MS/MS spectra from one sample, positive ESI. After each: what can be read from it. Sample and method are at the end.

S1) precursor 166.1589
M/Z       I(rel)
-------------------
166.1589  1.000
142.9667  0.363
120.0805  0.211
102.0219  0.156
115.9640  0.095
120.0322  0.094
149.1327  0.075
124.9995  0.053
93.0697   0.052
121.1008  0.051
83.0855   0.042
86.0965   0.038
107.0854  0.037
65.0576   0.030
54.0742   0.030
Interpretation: Ion formula probably C11H20N+. Possibly formed in the source. It comes off at 736 s.

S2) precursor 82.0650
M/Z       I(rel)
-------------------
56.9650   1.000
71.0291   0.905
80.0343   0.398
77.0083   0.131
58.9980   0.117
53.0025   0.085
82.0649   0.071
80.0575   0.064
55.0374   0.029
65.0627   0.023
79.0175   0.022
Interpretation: The ion is C5H8N+. Another ion of the same compound would help confirm this. Some main peaks are unassigned, so the spectrum may be mixed. It comes off at 740 s.

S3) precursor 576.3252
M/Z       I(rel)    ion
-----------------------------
517.2528  1.000     C23H43NaO9P+ (loss of C3H9N)
104.1069  0.746     C5H14NO+
393.2601  0.313     C21H38NaO5+
576.3261  0.278     precursor
86.0963   0.127     C5H12N+
184.0734  0.035
459.2465  0.031
146.9817  0.028
518.3232  0.025
Interpretation: C26H52NNaO9P+; most likely C26H52NO9P as [M+Na]+. No structure assigned. Class: Glycerophospholipids. Estimated probability 0.98. It comes off at 742 s.
Ranked candidates for C26H52NO9P [M+Na]+: 0.06 CC(=O)OC(COCCCCCCCCCCCCCCCC(=O)O)COP(=O)([O-])OCC[N+](C)(C)C; 0.94 other

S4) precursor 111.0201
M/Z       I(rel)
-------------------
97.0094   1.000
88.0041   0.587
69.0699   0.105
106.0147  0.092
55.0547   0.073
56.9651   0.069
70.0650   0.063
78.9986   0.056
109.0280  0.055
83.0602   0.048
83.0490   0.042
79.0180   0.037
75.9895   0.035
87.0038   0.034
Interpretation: Unknown. It comes off at 739 s.

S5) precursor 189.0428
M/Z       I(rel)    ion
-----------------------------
189.0428  1.000     precursor
154.0741  0.830     C7H10N2O2+•
153.0663  0.323     C7H9N2O2+ (loss of HCl)
144.0706  0.073
160.0444  0.025
126.0601  0.018
169.0612  0.017
Interpretation: C7H10ClN2O2+; most likely C7H9ClN2O2 as [M+H]+. No structure assigned. Estimated probability 0.77. It comes off at 741 s.

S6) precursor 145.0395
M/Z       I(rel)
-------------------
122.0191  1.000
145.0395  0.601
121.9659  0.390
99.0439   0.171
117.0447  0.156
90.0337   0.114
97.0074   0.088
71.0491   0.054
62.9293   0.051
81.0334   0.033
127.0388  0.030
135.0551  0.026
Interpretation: Ion formula probably C8H5N2O+. Possibly formed in the source. Some main peaks are unassigned, so the spectrum may be mixed. It comes off at 741 s.

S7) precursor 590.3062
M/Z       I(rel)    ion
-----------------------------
590.3072  1.000     precursor
184.0731  0.269     C5H15NO4P+
86.0963   0.187     C5H12N+
104.1068  0.087     C5H14NO+
552.3283  0.082
125.0000  0.023     C2H6O4P+
185.0776  0.017
572.2921  0.016
235.0356  0.014     C8H12O6P+
181.0257  0.012     C5H10O5P+
534.3140  0.012
163.0150  0.012     C5H8O4P+
479.8594  0.011
235.1713  0.010
336.0359  0.009
101.0058  0.009
Interpretation: Ion formula probably C28H49NO10P+. Estimated probability 0.75. It comes off at 740 s.

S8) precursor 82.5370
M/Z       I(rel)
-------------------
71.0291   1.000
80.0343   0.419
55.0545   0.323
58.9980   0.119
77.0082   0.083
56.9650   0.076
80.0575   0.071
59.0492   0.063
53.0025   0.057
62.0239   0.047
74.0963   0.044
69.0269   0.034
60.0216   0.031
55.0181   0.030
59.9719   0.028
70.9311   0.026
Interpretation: No annotation. It comes off at 736 s.

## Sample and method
Species: Homo sapiens
This injection: method: LC-MS/MS positive, data-dependent MS2 setting IE0; material: serum (reference material SRM 971)
Data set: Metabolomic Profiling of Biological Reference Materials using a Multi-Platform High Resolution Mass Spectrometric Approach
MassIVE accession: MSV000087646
